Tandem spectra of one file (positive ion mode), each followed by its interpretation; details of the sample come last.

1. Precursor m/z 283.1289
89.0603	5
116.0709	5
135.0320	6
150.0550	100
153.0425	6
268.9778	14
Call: Tentative composition C13H19N2O5+. (p = 0.60). Eluted at 175 s.
Annotated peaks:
89.0603 C4H9O2+ loss of C9H10N2O3
116.0709 C5H10NO2+ loss of C8H9NO3
150.0550 C8H8NO2+ loss of C5H11NO3

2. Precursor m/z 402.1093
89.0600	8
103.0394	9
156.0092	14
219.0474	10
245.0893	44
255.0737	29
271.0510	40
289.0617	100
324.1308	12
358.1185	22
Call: Tentative composition C17H21N3NaO5S+. Likely class: Carboxylic acids and derivatives. (p = 0.82). Eluted at 179 s.
Annotated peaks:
103.0394 C4H7O3+
156.0092 C4H7NNaO2S+
219.0474 C12H11O2S+ loss of C5H10N3NaO3
245.0893 C11H14N2NaO3+ loss of C6H7NO2S
255.0737 C12H12N2NaO3+ loss of C5H9NO2S
271.0510 C12H12N2NaO2S+ loss of C5H9NO3
289.0617 C12H14N2NaO3S+ loss of C5H7NO2

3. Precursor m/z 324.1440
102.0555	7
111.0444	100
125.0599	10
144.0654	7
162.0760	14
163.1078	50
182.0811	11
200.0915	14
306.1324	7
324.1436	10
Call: Tentative composition C16H22NO6+. (p = 0.70). Eluted at 181 s.
Annotated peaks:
102.0555 C4H8NO2+
111.0444 C6H7O2+
125.0599 C7H9O2+ loss of C9H13NO4
144.0654 C6H10NO3+ loss of C10H12O3
162.0760 C6H12NO4+ loss of C10H10O2
182.0811 C9H12NO3+ loss of C7H10O3
200.0915 C9H14NO4+ loss of C7H8O2
324.1436 C16H22NO6+ (precursor)

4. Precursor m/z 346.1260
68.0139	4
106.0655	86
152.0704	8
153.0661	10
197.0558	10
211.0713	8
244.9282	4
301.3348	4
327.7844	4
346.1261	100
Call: Tentative composition C16H21NNaO6+. Another ion of the same compound would help confirm this. (p = 0.69). Eluted at 181 s.
Annotated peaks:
68.0139 C3H2NO+
106.0655 C7H8N+
152.0704 C8H10NO2+ loss of C8H11NaO4
346.1261 C16H21NNaO6+ (precursor)

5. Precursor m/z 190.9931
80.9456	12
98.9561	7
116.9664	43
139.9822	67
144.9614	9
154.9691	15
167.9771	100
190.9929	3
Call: Reads as inorganic or metal-containing ion. (p = 0.80). Eluted at 181 s.

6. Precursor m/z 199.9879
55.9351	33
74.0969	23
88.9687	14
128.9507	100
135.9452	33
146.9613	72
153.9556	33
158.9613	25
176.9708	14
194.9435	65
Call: Reads as inorganic or metal-containing ion. (p = 0.80). Eluted at 182 s.

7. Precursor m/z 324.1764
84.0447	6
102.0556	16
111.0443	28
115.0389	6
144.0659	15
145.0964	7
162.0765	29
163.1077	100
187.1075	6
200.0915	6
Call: C12H26N3O7+; most likely C12H25N3O7 as [M+H]+. No structure assigned. Likely class: Organooxygen compounds. (p = 0.97). Eluted at 182 s.
Ranked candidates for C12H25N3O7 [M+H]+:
4-O-(6-Amino-6-deoxy-glucopyranosyl)-2-deoxy-streptamine, NCC1OC(OC2C(N)CC(N)C(O)C2O)C(O)C(O)C1O 0.27
Paromamine, NC1CC(N)C(OC2OC(CO)C(O)C(O)C2N)C(O)C1O 0.21
Tobramycin, fragment AB or degraded, NC1CC(N)C(OC2OC(CO)C(O)C(N)C2O)C(O)C1O 0.10
something else 0.42
Annotated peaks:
84.0447 C4H6NO+
102.0556 C4H8NO2+
111.0443 C6H7O2+
115.0389 C5H7O3+
144.0659 C6H10NO3+ loss of C6H16N2O4
145.0964 C6H13N2O2+ loss of C6H13NO5
162.0765 C6H12NO4+ loss of C6H14N2O3
163.1077 C6H15N2O3+ loss of C6H11NO4
187.1075 C8H15N2O3+ loss of C4H11NO4
200.0915 C9H14NO4+ loss of C3H12N2O3

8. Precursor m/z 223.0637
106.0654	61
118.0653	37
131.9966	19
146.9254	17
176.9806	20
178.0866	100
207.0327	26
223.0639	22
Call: Fragments with one fitting formula: 118.0653 C8H8N+, 106.0654 C7H8N+. Eluted at 183 s.

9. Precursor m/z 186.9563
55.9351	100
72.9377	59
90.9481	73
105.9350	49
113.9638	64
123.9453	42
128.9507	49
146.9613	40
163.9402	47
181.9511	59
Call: Reads as inorganic or metal-containing ion. (p = 0.80). Eluted at 183 s.

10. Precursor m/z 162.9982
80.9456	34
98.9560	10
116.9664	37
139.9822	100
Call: Reads as inorganic or metal-containing ion. (p = 0.80). Eluted at 183 s.

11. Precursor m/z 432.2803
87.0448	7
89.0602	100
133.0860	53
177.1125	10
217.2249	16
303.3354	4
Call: Likely Nonaethylene glycol, OCCOCCOCCOCCOCCOCCOCCOCCOCCO (C18H38O10, [M+NH4]+). (p = 0.85). Eluted at 183 s.
Ranked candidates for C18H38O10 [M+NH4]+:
Nonaethylene glycol, OCCOCCOCCOCCOCCOCCOCCOCCOCCO 0.85
something else 0.15
Annotated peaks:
87.0448 C4H7O2+
89.0602 C4H9O2+ from *CCOCCO
133.0860 C6H13O3+ from *CCOCCOCCO
177.1125 C8H17O4+ from *CCOCCOCCOCCO

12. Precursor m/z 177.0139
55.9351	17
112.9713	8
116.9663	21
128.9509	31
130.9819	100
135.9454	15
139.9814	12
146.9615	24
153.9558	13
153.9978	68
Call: Reads as inorganic or metal-containing ion. (p = 0.80). Eluted at 194 s.

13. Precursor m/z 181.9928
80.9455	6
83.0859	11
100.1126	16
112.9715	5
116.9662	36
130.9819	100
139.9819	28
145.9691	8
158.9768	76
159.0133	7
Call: Reads as inorganic or metal-containing ion. (p = 0.80). Eluted at 194 s.

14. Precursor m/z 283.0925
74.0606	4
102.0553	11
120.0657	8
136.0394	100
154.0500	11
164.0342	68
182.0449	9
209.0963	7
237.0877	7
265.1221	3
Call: [M+H]+ of C12H14N2O6; a weak lead is N-(3-formamido-2-hydroxybenzoyl)-l-threonine, CC(O)C(NC(=O)c1cccc(NC=O)c1O)C(=O)O or something close to it. (p = 0.51). Eluted at 195 s.
Ranked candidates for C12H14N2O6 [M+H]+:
N-(3-formamido-2-hydroxybenzoyl)-l-threonine, CC(O)C(NC(=O)c1cccc(NC=O)c1O)C(=O)O 0.37
COC(=O)C(CO)NC(=O)c1cccc(NC=O)c1O 0.05
CC(OC(=O)c1cccc(NC=O)c1O)C(N)C(=O)O (in silico) 0.04
something else 0.54
Annotated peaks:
102.0553 C4H8NO2+ loss of C8H7NO4
120.0657 C4H10NO3+ loss of C8H5NO3
136.0394 C7H6NO2+ loss of C5H9NO4
154.0500 C7H8NO3+ loss of C5H7NO3
164.0342 C8H6NO3+ loss of C4H9NO3
182.0449 C8H8NO4+ loss of C4H7NO2
237.0877 C11H13N2O4+ loss of CH2O2

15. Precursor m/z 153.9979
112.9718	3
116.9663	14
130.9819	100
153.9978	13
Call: Reads as inorganic or metal-containing ion. (p = 0.80). Eluted at 196 s.

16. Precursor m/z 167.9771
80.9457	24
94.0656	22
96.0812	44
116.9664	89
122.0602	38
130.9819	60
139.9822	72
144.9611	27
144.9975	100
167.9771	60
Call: Reads as inorganic or metal-containing ion. This scan alone may not settle the call. (p = 0.78). Eluted at 197 s.

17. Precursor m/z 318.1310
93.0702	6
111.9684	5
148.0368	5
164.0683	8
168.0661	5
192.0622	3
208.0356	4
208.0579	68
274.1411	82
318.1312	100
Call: Tentatively CC12OC(=O)C1(C(O)C1C=CCCC1)NC(=O)C2CCO (C15H21NO5, [M+Na]+). (p = 0.66). Eluted at 198 s.
Ranked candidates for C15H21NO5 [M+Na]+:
CC12OC(=O)C1(C(O)C1C=CCCC1)NC(=O)C2CCO 0.66
CC12OCCC1C(=O)NC2(C(=O)O)C(O)C1C=CCCC1 0.05
something else 0.29
Annotated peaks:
93.0702 C7H9+
148.0368 C6H7NNaO2+ loss of C9H14O3
164.0683 C7H11NNaO2+ loss of C8H10O3
168.0661 C8H10NO3+ loss of C7H11NaO2
208.0579 C8H11NNaO4+ loss of C7H10O
274.1411 C14H21NNaO3+ loss of CO2
318.1312 C15H21NNaO5+ (precursor)

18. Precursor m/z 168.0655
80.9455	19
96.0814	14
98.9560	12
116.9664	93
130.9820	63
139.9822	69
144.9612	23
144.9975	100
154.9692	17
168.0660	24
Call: Ion formula C8H10NO3+; adduct and structure open. Another ion of the same compound would help confirm this. Some main peaks are unassigned, so the spectrum may be mixed. Eluted at 199 s.

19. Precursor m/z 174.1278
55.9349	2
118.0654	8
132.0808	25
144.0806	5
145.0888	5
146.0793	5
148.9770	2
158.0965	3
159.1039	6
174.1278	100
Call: Likely 2,2,4-Trimethyl-1,2-dihydroquinoline, CC1=CC(C)(C)Nc2ccccc21 (C12H15N, [M+H]+). Likely class: Quinolines and derivatives. (p = 0.89). Eluted at 200 s.
Ranked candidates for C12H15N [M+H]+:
2,2,4-Trimethyl-1,2-dihydroquinoline, CC1=CC(C)(C)Nc2ccccc21 0.89
something else 0.11
Annotated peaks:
118.0654 C8H8N+ loss of C4H8
132.0808 C9H10N+ loss of C3H6
144.0806 C10H10N+ loss of C2H6
145.0888 C10H11N+•
158.0965 C11H12N+ loss of CH4
159.1039 C11H13N+•
174.1278 C12H16N+ (precursor)

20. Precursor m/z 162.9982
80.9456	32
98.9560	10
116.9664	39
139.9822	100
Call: Reads as inorganic or metal-containing ion. (p = 0.80). Eluted at 205 s.

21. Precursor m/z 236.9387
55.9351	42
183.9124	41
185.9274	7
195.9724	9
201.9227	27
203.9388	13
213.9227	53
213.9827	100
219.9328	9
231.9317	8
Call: Reads as inorganic or metal-containing ion. (p = 0.80). Eluted at 209 s.

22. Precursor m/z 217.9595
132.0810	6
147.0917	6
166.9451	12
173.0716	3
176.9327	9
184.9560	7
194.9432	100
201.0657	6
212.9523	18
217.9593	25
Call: Reads as inorganic or metal-containing ion. (p = 0.80). Eluted at 210 s.

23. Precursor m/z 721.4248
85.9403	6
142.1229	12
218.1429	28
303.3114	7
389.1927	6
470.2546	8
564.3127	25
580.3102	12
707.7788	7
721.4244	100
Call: Ion formula C36H62N2NaO11+; adduct and structure open. This scan alone may not settle the call. Eluted at 210 s.

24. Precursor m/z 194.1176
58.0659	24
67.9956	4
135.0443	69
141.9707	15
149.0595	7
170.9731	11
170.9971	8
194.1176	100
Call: Tentatively (4-carboxyphenyl)methyl-trimethylazanium, C[N+](C)(C)Cc1ccc(C(=O)O)cc1 (C11H16NO2, [M]+). (p = 0.54). Eluted at 212 s.
Ranked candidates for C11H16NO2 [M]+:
(4-carboxyphenyl)methyl-trimethylazanium, C[N+](C)(C)Cc1ccc(C(=O)O)cc1 0.54
(3-carboxyphenyl)methyl-trimethylazanium, C[N+](C)(C)Cc1cccc(C(=O)O)c1 0.06
something else 0.40
Annotated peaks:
58.0659 C3H8N+ loss of C8H8O2
135.0443 C8H7O2+ loss of C3H9N
149.0595 C9H9O2+ loss of C2H7N
194.1176 C11H16NO2+ (precursor)

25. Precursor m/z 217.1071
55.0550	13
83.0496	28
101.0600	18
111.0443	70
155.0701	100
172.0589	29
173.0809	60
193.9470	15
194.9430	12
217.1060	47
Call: Tentatively Lactone G (AA-DEG), O=C1CCCCC(=O)OCCOCCO1 (C10H16O5, [M+H]+). (p = 0.60). Eluted at 212 s.
Ranked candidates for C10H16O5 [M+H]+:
Lactone G (AA-DEG), O=C1CCCCC(=O)OCCOCCO1 0.60
something else 0.40
Annotated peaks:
55.0550 C4H7+ loss of C6H10O5
83.0496 C5H7O+ loss of C5H10O4
101.0600 C5H9O2+ loss of C5H8O3
111.0443 C6H7O2+ loss of C4H10O3
155.0701 C8H11O3+ loss of C2H6O2
173.0809 C8H13O4+ loss of C2H4O
217.1060 C10H17O5+ (precursor)

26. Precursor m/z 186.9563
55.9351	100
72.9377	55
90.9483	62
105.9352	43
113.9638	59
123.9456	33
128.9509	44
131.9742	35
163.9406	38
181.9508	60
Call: Reads as inorganic or metal-containing ion. (p = 0.80). Eluted at 215 s.

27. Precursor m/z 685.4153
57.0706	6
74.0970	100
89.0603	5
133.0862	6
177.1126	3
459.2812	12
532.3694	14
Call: Fragments with one fitting formula: 133.0862 C6H13O3+, 89.0603 C4H9O2+. Eluted at 215 s.

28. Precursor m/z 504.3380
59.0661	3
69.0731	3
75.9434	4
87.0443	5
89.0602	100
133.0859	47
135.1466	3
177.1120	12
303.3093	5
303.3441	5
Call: Tentatively CCOCCOCCOCCOCCOCCOCCOCCOCCOCCOCCO (C22H46O11, [M+NH4]+). Likely class: Organooxygen compounds. (p = 0.62). Eluted at 216 s.
Ranked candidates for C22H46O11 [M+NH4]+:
CCOCCOCCOCCOCCOCCOCCOCCOCCOCCOCCO 0.62
OCCOCCOCCOCCOCCCCOCCOCCOCCOCCOCCO 0.03
something else 0.35
Annotated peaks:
87.0443 C4H7O2+
89.0602 C4H9O2+
133.0859 C6H13O3+
177.1120 C8H17O4+

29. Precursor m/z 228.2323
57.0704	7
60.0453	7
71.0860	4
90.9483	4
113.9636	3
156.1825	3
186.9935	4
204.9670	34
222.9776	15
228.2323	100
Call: Tentative composition C14H30NO+. Eluted at 218 s.

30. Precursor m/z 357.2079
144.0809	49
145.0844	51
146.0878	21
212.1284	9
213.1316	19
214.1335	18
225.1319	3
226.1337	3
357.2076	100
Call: Tentative composition C21H27N2O3+. What was isolated is the M+2 isotope of that ion. Eluted at 222 s.

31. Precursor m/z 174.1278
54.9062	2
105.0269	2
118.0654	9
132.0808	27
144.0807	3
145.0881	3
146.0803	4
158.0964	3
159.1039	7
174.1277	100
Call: Likely 2,2,4-Trimethyl-1,2-dihydroquinoline, CC1=CC(C)(C)Nc2ccccc21 (C12H15N, [M+H]+). (p = 0.81). Eluted at 223 s.
Ranked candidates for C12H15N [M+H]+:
2,2,4-Trimethyl-1,2-dihydroquinoline, CC1=CC(C)(C)Nc2ccccc21 0.81
something else 0.19
Annotated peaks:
118.0654 C8H8N+ loss of C4H8
132.0808 C9H10N+ loss of C3H6
144.0807 C10H10N+ loss of C2H6
145.0881 C10H11N+•
158.0964 C11H12N+ loss of CH4
159.1039 C11H13N+•
174.1277 C12H16N+ (precursor)

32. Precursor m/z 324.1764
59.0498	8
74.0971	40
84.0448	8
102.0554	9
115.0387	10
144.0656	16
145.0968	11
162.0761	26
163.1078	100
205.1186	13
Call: C12H26N3O7+; most likely C12H25N3O7 as [M+H]+. No structure assigned. (p = 0.98). Eluted at 224 s.
Ranked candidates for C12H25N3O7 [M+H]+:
4-O-(6-Amino-6-deoxy-glucopyranosyl)-2-deoxy-streptamine, NCC1OC(OC2C(N)CC(N)C(O)C2O)C(O)C(O)C1O 0.30
Paromamine, NC1CC(N)C(OC2OC(CO)C(O)C(O)C2N)C(O)C1O 0.30
Tobramycin, fragment AB or degraded, NC1CC(N)C(OC2OC(CO)C(O)C(N)C2O)C(O)C1O 0.04
something else 0.36
Annotated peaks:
59.0498 C3H7O+
74.0971 C4H12N+
84.0448 C4H6NO+
102.0554 C4H8NO2+
115.0387 C5H7O3+
144.0656 C6H10NO3+ loss of C6H16N2O4
145.0968 C6H13N2O2+ loss of C6H13NO5
162.0761 C6H12NO4+ loss of C6H14N2O3
163.1078 C6H15N2O3+ loss of C6H11NO4
205.1186 C8H17N2O4+ loss of C4H9NO3

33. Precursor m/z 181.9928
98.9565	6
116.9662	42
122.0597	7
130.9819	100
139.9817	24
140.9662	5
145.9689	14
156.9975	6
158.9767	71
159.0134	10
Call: Reads as inorganic or metal-containing ion. (p = 0.80). Eluted at 225 s.

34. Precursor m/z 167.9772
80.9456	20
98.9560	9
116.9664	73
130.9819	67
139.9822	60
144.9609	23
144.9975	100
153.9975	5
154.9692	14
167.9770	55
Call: Reads as inorganic or metal-containing ion. (p = 0.80). Eluted at 225 s.

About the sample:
Mass spectrometer: Q Exactive HF
Study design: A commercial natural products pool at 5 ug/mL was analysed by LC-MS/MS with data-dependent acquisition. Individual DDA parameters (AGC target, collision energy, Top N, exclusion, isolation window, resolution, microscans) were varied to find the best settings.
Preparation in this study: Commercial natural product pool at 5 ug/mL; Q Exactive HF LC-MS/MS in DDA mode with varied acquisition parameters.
Dose: 5 ug/mL
Method: DDA, Top 10
Material: commercial natural products pool
Title: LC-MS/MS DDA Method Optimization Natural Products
